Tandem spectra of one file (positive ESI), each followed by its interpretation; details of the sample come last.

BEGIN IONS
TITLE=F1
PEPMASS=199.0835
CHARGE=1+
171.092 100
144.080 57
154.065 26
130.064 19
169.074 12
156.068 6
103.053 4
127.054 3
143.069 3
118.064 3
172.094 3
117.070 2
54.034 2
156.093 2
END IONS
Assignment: Precursor loses CH2O to 169.074. Low-mass fragments fit 144.080 C10H10N+, 130.064 C9H8N+. Formula: undetermined. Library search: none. It comes off at 248 s.

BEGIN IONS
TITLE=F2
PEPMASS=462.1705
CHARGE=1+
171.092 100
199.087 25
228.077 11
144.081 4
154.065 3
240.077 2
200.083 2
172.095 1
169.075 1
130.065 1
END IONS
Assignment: Ranked ion formulas (unconfirmed): C18H28N3O11+ (96% of fragment height). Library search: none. It comes off at 249 s.

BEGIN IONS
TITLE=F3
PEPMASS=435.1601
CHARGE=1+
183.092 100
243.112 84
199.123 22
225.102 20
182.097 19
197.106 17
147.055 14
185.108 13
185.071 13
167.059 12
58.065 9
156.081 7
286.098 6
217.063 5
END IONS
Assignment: Low-mass fragments fit 156.081 C11H10N+, 58.065 C3H8N+. Ranked ion formulas (unconfirmed): C17H27N2O11+ (91% of fragment height). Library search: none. It comes off at 249 s.

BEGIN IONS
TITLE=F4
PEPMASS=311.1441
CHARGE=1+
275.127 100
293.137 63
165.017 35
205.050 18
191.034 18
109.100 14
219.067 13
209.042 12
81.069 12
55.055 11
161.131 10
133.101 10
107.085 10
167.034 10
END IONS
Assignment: Low-mass fragments fit 133.101 C10H13+, 109.100 C8H13+, 107.085 C8H11+, 81.069 C6H9+, 55.055 C4H7+. Formula: undetermined. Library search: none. It comes off at 251 s.

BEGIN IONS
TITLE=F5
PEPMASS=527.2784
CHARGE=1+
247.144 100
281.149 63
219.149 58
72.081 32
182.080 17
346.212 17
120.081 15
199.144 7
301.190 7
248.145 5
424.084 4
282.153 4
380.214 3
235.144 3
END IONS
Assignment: Low-mass fragments fit 120.081 C8H10N+, 72.081 C4H10N+. Formula: undetermined. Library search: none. It comes off at 251 s.

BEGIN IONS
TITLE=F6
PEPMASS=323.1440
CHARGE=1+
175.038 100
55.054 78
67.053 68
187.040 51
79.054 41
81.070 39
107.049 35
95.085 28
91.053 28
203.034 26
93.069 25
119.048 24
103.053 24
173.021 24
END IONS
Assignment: Low-mass fragments fit 107.049 C7H7O+, 95.085 C7H11+, 93.069 C7H9+, 91.053 C7H7+, 81.070 C6H9+, 79.054 C6H7+, 67.053 C5H7+, 55.054 C4H7+. Formula: undetermined. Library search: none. It comes off at 252 s.

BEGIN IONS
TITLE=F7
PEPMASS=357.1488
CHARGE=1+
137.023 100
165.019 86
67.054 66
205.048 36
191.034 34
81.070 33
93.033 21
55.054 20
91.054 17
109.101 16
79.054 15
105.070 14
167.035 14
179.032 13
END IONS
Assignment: Low-mass fragments fit 109.101 C8H13+, 105.070 C8H9+, 91.054 C7H7+, 81.070 C6H9+, 79.054 C6H7+, 67.054 C5H7+, 55.054 C4H7+. Formula: undetermined. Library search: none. It comes off at 253 s.

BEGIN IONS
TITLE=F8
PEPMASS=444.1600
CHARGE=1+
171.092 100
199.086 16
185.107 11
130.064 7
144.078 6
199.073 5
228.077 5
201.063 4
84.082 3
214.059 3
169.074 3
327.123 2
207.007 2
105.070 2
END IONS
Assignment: Ranked ion formulas (unconfirmed): C18H26N3O10+ (91% of fragment height). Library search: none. It comes off at 254 s.

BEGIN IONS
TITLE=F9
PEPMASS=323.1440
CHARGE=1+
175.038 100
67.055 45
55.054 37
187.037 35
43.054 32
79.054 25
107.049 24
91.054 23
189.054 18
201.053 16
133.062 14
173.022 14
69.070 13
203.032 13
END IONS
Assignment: Low-mass fragments fit 91.054 C7H7+, 79.054 C6H7+, 69.070 C5H9+, 67.055 C5H7+, 55.054 C4H7+, 43.054 C3H7+. Formula: undetermined. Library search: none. It comes off at 254 s.

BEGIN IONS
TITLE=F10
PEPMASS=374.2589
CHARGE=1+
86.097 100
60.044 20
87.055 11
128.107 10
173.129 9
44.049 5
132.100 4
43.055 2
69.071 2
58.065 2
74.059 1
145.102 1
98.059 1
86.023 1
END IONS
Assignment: Low-mass fragments fit 87.055 C3H7N2O+, 86.097 C5H12N+, 60.044 C2H6NO+. Formula: undetermined. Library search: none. It comes off at 255 s.

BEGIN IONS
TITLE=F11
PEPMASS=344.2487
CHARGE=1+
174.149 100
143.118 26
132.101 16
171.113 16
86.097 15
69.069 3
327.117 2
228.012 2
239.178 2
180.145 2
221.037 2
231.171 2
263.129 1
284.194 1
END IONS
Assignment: Low-mass fragments fit 86.097 C5H12N+. Formula: undetermined. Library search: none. It comes off at 255 s.

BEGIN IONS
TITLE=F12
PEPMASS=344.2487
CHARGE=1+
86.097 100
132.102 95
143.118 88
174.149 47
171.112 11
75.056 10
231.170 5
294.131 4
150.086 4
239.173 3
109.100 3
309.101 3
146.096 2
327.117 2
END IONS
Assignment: Low-mass fragments fit 86.097 C5H12N+, 75.056 C2H7N2O+. Formula: undetermined. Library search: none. It comes off at 255 s.

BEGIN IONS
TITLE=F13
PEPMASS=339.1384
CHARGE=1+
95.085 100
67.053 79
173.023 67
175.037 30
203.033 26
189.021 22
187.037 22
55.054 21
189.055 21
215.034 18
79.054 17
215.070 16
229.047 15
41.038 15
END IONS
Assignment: Reads as metal adduct ion. It comes off at 257 s.

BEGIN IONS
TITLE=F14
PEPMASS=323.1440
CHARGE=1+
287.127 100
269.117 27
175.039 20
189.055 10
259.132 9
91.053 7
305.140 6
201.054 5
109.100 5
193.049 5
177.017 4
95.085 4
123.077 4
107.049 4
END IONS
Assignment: Low-mass fragments fit 109.100 C8H13+, 91.053 C7H7+. Formula: undetermined. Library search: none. It comes off at 259 s.

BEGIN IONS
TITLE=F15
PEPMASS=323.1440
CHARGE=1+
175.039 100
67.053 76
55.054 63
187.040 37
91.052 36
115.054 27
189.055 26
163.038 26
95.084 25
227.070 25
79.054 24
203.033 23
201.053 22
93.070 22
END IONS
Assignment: Low-mass fragments fit 115.054 C9H7+, 93.070 C7H9+, 79.054 C6H7+, 55.054 C4H7+. Formula: undetermined. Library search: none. It comes off at 259 s.

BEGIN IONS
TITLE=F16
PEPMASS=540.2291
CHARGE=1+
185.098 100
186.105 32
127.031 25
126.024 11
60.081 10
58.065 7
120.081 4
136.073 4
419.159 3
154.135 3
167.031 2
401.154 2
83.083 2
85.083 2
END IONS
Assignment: Low-mass fragments fit 60.081 C3H10N+, 58.065 C3H8N+. Formula: undetermined. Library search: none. It comes off at 259 s.

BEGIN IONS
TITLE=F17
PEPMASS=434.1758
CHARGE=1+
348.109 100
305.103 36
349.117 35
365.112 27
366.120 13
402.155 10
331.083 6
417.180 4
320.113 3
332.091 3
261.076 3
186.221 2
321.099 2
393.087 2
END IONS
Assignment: Ranked ion formulas (unconfirmed): C17H28N3O10+ (75% of fragment height). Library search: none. It comes off at 260 s.

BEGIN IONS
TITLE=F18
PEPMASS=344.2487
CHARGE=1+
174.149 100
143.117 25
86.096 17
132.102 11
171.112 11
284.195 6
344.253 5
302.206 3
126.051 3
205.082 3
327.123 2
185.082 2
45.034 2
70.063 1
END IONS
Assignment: Low-mass fragments fit 86.096 C5H12N+. Formula: undetermined. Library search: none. It comes off at 260 s.

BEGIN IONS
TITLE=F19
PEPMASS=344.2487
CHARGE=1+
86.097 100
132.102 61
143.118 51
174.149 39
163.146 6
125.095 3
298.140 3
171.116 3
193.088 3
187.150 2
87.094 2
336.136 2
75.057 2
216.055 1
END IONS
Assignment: Low-mass fragments fit 143.118 C7H15N2O+, 86.097 C5H12N+. Formula: undetermined. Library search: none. It comes off at 261 s.

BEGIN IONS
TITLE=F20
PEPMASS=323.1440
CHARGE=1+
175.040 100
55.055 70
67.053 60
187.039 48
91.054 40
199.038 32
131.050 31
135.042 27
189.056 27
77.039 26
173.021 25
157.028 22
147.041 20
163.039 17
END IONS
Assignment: Low-mass fragments fit 91.054 C7H7+, 77.039 C6H5+, 55.055 C4H7+. Formula: undetermined. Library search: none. It comes off at 261 s.

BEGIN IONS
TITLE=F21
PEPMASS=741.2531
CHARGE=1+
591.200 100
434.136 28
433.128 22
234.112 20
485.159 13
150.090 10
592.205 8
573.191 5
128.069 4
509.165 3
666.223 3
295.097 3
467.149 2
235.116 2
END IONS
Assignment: Ranked ion formulas (unconfirmed): C29H45N2O20+ (93% of fragment height). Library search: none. It comes off at 262 s.

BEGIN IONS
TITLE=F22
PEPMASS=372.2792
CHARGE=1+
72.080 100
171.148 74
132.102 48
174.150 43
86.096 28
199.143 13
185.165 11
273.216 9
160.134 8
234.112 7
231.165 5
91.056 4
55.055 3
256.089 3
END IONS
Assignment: Low-mass fragments fit 160.134 C8H18NO2+, 132.102 C6H14NO2+, 86.096 C5H12N+, 72.080 C4H10N+. Formula: undetermined. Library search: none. It comes off at 263 s.

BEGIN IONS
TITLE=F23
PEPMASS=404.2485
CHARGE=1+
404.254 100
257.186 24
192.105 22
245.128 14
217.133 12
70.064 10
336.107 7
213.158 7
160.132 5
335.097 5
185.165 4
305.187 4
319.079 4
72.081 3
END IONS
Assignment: Low-mass fragments fit 72.081 C4H10N+, 70.064 C4H8N+. Formula: undetermined. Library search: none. It comes off at 263 s.

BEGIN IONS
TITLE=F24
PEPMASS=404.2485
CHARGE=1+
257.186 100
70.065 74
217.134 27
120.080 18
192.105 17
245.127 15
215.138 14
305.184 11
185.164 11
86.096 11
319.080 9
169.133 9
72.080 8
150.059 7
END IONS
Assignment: Low-mass fragments fit 120.080 C8H10N+, 86.096 C5H12N+, 72.080 C4H10N+, 70.065 C4H8N+. Formula: undetermined. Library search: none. It comes off at 263 s.

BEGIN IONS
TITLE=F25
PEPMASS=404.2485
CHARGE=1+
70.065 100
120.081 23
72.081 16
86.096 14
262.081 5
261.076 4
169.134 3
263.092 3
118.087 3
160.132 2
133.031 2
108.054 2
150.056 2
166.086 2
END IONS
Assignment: Low-mass fragments fit 120.081 C8H10N+, 86.096 C5H12N+, 72.081 C4H10N+, 70.065 C4H8N+. Formula: undetermined. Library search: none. It comes off at 263 s.

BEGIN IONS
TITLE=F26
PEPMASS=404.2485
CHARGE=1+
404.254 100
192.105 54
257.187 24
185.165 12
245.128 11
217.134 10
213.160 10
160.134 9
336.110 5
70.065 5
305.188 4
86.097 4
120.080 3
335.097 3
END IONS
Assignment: Low-mass fragments fit 160.134 C8H18NO2+, 86.097 C5H12N+, 70.065 C4H8N+. Formula: undetermined. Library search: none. It comes off at 264 s.

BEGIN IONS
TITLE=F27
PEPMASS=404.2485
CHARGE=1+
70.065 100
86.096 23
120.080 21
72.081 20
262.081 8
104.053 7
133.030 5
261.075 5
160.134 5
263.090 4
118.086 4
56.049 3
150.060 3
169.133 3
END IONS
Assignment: Low-mass fragments fit 120.080 C8H10N+, 86.096 C5H12N+, 72.081 C4H10N+, 70.065 C4H8N+. Formula: undetermined. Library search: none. It comes off at 264 s.

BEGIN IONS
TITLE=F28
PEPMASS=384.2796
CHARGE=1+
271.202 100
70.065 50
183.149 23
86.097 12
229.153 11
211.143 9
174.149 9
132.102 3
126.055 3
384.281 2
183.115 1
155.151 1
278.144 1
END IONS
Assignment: Low-mass fragments fit 174.149 C9H20NO2+, 86.097 C5H12N+, 70.065 C4H8N+. Formula: undetermined. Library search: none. It comes off at 266 s.

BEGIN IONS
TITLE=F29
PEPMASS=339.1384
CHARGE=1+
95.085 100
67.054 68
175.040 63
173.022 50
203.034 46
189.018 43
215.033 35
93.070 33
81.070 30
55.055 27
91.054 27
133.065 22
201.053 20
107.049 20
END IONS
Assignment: Reads as metal adduct ion. It comes off at 266 s.

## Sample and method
Source: Penicillium atrosanguineum
MS platform: 6545 Q-TOF LC/MS
Preparation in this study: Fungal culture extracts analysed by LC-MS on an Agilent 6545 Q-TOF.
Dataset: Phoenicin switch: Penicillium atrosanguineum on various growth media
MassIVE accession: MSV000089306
